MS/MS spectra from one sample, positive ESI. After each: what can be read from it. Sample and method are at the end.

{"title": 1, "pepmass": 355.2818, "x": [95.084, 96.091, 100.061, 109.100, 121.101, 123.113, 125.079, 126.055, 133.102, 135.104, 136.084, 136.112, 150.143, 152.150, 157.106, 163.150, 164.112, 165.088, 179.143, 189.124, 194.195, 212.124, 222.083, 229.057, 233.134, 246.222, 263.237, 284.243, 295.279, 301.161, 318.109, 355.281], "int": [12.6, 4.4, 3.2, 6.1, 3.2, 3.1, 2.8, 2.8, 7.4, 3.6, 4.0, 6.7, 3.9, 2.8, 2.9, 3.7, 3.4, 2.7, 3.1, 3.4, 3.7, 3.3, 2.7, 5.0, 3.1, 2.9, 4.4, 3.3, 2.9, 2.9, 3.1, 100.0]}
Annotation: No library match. Formula: undetermined. Fragments with one fitting formula: 136.112 C9H14N+, 133.102 C10H13+, 126.055 C6H8NO2+, 121.101 C9H13+. It comes off at 416 s.

{"title": 2, "pepmass": 377.3197, "x": [107.087, 121.103, 129.071, 135.118, 142.078, 149.133, 155.086, 157.101, 158.105, 159.117, 160.121, 171.117, 183.116, 185.133, 197.132, 199.148, 209.131, 211.148, 225.167, 237.165, 251.178, 252.186, 253.194, 377.319], "int": [7.1, 3.1, 3.4, 3.8, 6.3, 14.0, 4.8, 100.0, 12.6, 56.3, 7.2, 10.7, 5.7, 3.0, 7.5, 3.6, 3.7, 5.5, 3.3, 5.0, 9.4, 3.8, 9.4, 57.9], "label": ["", "", "", "", "", "C11H17+", "C12H11+", "C12H13+", "", "C12H15+", "", "C13H15+", "C14H15+", "", "C15H17+", "", "", "C16H19+", "", "C18H21+", "C19H23+", "", "C19H25+", "precursor"]}
Annotation: Tentative composition C28H41+. Confidence 0.75. It comes off at 431 s.

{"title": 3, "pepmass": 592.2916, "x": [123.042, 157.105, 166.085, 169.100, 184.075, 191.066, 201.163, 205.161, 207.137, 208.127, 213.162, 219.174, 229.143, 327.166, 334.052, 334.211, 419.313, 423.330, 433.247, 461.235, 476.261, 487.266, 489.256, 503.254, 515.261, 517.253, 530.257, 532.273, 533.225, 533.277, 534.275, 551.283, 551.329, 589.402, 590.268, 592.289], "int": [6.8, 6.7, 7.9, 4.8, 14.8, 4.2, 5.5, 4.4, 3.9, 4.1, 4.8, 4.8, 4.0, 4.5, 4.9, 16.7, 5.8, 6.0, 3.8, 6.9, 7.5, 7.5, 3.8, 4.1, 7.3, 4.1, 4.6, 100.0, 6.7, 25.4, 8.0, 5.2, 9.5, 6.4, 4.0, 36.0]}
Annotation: Tentative composition C35H38N5O4+. This scan alone may not settle the call. It comes off at 436 s.

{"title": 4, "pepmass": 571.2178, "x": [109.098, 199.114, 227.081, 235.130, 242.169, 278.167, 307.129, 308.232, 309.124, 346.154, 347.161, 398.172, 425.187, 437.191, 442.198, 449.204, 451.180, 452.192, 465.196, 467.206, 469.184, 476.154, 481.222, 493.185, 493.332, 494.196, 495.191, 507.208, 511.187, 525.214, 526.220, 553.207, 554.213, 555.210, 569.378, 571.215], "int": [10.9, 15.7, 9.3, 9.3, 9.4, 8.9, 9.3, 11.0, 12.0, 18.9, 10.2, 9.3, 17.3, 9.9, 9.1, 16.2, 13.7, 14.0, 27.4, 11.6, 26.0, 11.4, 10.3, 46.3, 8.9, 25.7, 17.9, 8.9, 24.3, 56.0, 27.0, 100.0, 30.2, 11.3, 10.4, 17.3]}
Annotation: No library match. Formula: undetermined. Losses from the precursor: H2O to 553.207, CH2O2 to 525.214. It comes off at 428 s.

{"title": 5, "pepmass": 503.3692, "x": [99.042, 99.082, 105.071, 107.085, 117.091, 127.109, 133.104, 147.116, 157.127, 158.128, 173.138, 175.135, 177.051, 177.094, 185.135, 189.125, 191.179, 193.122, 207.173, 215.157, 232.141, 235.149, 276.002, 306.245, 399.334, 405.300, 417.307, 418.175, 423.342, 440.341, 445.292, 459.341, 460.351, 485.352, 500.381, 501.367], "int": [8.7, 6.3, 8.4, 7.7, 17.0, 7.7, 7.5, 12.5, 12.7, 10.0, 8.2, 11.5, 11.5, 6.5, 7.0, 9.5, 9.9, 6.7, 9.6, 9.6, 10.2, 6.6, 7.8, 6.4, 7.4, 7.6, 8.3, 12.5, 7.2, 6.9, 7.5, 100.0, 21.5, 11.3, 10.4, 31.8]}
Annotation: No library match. Formula: undetermined. Fragments with one fitting formula: 158.128 C7H16N3O+, 147.116 C11H15+, 117.091 C6H13O2+. It comes off at 422 s.

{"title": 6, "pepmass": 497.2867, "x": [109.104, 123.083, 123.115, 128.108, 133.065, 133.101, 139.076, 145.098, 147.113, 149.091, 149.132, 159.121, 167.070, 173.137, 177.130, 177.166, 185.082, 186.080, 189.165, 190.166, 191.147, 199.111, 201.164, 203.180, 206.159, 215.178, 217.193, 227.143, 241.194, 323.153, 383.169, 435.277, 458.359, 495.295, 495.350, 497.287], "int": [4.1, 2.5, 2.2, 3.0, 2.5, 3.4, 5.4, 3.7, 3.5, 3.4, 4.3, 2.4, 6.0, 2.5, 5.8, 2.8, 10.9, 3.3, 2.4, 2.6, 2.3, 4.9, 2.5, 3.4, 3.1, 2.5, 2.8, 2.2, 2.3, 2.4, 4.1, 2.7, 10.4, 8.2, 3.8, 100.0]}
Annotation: Tentative composition C28H42NaO6+. It comes off at 437 s.

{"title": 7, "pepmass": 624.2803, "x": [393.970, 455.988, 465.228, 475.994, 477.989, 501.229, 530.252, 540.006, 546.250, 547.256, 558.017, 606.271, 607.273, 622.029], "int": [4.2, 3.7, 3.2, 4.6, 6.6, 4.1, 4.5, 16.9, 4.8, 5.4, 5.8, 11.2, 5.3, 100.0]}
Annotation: Tentative composition C35H38N5O6+. This ion alone may not settle the call. Much of the strong signal is not assigned to this ion. It comes off at 421 s.

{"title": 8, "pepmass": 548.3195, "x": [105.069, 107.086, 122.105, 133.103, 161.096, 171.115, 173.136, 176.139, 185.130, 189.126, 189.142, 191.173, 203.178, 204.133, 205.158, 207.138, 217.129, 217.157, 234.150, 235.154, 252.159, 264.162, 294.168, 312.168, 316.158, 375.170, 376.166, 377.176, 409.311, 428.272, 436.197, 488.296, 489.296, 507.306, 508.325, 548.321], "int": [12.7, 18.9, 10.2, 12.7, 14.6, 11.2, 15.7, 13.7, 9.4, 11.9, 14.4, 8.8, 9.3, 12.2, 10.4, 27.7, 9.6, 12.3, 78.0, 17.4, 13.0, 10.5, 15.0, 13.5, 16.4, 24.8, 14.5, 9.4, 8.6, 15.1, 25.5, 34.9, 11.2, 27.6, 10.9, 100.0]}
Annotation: Ion formula C28H47NNaO8+; adduct and structure open. This scan alone may not settle the call. It comes off at 414 s.

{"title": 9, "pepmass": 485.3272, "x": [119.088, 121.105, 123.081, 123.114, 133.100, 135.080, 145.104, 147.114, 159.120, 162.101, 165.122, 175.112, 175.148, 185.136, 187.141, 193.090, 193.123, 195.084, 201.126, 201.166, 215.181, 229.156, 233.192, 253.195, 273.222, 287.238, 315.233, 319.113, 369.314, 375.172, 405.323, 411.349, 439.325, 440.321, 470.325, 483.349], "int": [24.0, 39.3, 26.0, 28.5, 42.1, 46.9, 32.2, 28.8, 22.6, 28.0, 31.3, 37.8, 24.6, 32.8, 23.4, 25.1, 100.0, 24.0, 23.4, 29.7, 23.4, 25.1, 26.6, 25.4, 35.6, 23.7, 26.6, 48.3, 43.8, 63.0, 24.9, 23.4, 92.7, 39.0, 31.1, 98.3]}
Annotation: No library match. Formula: undetermined. Fragments with one fitting formula: 165.122 C6H17N2O3+. It comes off at 415 s.

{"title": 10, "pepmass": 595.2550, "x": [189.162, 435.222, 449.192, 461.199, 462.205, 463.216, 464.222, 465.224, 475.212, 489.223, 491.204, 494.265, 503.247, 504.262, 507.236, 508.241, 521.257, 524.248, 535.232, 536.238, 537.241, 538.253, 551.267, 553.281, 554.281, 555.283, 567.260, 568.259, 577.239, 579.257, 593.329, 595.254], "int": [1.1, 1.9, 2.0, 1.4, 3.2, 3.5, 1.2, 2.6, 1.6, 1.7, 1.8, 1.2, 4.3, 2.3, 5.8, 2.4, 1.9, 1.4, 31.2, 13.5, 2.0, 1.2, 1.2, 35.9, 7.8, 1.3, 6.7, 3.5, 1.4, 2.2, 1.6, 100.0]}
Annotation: Ion C34H35N4O6+, likely [M+H]+ of C34H34N4O6; structure open. It comes off at 419 s.

{"title": 11, "pepmass": 457.3298, "x": [95.086, 105.069, 107.052, 107.085, 109.064, 109.102, 119.087, 121.101, 122.105, 123.117, 131.085, 133.102, 135.044, 135.116, 137.059, 143.085, 145.101, 147.118, 148.122, 149.133, 153.056, 159.118, 161.131, 163.149, 173.131, 175.147, 177.164, 185.134, 189.164, 201.160, 203.174, 219.175, 223.150, 253.157, 287.276, 393.308], "int": [56.6, 16.7, 20.0, 72.4, 62.7, 45.0, 36.8, 29.9, 26.9, 34.5, 15.9, 46.7, 100.0, 41.9, 19.2, 17.2, 23.9, 29.4, 16.7, 16.4, 21.7, 19.5, 26.3, 36.7, 17.9, 45.7, 22.9, 15.9, 32.3, 26.8, 19.8, 19.7, 19.1, 17.6, 19.5, 21.1], "label": ["C7H11+", "C8H9+", "", "C8H11+", "C7H9O+", "", "", "C9H13+", "", "C9H15+", "C10H11+", "", "C8H7O2+", "", "C8H9O2+", "C11H11+", "C11H13+", "", "", "C11H17+", "", "", "C12H17+", "", "C13H17+", "C13H19+", "C13H21+", "", "C14H21+", "", "", "", "", "", "", ""]}
Annotation: Tentative composition C29H45O4+. Confidence 0.68. It comes off at 427 s.

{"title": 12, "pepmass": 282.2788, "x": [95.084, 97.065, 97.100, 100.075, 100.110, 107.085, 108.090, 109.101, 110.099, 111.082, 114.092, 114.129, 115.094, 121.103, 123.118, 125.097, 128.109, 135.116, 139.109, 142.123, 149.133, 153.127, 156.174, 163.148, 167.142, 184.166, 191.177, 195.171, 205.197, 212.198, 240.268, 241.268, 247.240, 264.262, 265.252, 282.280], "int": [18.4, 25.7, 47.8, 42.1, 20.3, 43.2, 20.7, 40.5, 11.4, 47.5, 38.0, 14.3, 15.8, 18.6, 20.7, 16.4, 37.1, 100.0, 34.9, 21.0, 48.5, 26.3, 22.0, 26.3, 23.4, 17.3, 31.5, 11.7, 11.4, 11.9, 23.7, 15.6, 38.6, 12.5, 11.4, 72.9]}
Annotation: A weak lead: FA 18:1 amide, C18H35NO, [M+H]+. It comes off at 440 s.

{"title": 13, "pepmass": 892.4664, "x": [163.075, 184.077, 189.092, 193.125, 200.152, 214.153, 232.179, 237.159, 241.101, 254.195, 292.209, 293.200, 320.207, 336.202, 338.216, 339.212, 343.189, 356.228, 377.224, 395.302, 398.233, 416.234, 434.245, 441.332, 455.329, 458.250, 571.361, 592.262, 593.261, 720.318, 772.422, 832.441, 833.444, 837.444, 889.594, 892.467], "int": [5.8, 5.3, 5.8, 5.4, 7.2, 5.7, 6.0, 6.9, 6.2, 8.1, 11.0, 5.7, 6.3, 5.6, 12.1, 8.1, 8.1, 9.2, 5.5, 7.5, 19.2, 7.7, 5.9, 5.8, 5.2, 7.9, 5.1, 10.0, 9.0, 5.5, 6.6, 28.5, 11.4, 5.0, 6.6, 100.0], "label": ["C10H11O2+", "", "C12H13O2+", "", "", "", "", "", "C19H13+", "", "", "", "C15H30NO6+", "C15H30NO7+", "C15H32NO7+", "C17H32NaO5+", "", "C15H34NO8+", "", "", "C24H32NO4+", "", "", "C27H46NaO3+", "", "C24H37NNaO6+", "", "C26H42NO14+", "C30H41O12+", "C34H51NNaO14+", "", "C42H67NNaO14+ loss of C2H4O2", "", "C41H68NNaO15+•", "", "precursor"]}
Annotation: Tentative composition C44H71NNaO16+. This scan alone may not settle the call. Confidence 0.81. It comes off at 429 s.

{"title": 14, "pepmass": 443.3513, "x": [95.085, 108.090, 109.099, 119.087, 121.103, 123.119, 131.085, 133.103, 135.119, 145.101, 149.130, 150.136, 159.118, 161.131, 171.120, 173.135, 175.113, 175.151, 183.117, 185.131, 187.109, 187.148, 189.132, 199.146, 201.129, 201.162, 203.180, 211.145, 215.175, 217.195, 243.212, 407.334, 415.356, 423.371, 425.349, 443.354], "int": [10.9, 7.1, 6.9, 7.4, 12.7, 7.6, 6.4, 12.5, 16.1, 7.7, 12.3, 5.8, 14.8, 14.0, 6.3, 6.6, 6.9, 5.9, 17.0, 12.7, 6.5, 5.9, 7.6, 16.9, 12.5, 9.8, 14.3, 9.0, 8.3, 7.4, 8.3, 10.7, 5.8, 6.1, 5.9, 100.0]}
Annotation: Ion formula C29H47O3+; adduct and structure open. It comes off at 435 s.

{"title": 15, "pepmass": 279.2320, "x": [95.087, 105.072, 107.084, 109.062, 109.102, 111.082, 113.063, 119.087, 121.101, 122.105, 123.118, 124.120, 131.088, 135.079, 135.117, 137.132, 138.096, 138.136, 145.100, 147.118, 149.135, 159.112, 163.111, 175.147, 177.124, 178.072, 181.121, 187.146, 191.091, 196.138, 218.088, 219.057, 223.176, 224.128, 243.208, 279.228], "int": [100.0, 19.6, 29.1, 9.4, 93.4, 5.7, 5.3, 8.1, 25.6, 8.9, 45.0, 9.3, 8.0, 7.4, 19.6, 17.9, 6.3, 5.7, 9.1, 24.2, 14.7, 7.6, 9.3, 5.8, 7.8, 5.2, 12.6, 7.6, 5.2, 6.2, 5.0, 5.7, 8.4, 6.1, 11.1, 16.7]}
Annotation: Ion formula C18H31O2+; adduct and structure open. This scan alone may not settle the call. It comes off at 423 s.

{"title": 16, "pepmass": 481.2916, "x": [121.101, 133.102, 135.119, 137.134, 153.094, 161.061, 167.076, 355.224, 356.227, 373.241, 374.233, 479.344, 481.293], "int": [3.1, 3.9, 2.4, 2.0, 2.1, 3.6, 2.1, 62.0, 14.4, 2.3, 2.2, 4.7, 100.0], "label": ["C9H13+", "C10H13+", "", "", "", "", "", "C21H32NaO3+", "", "", "", "", "precursor"]}
Annotation: Ion C28H42NaO5+, likely [M+Na]+ of C28H42O5; structure open. This scan alone may not settle the call. Confidence 0.74. It comes off at 440 s.
Structure candidates for C28H42O5 [M+Na]+, most likely first: 29% Chaxine B, CC(C)C(C)C=CC(C)C1CCC2C(=CC(=O)OC3(C)CCC(O)CC3=O)C(=O)CCC21C | 71% none of these

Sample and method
Species: Atta texana
Mass spectrometer: maXis
Study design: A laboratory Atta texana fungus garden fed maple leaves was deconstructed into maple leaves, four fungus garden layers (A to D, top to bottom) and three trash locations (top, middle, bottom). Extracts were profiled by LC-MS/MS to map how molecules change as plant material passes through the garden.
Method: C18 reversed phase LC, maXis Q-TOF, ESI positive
Extract: dichloromethane-methanol (2:1)
Setting: fungus garden layer D
Material: fungus garden
Title: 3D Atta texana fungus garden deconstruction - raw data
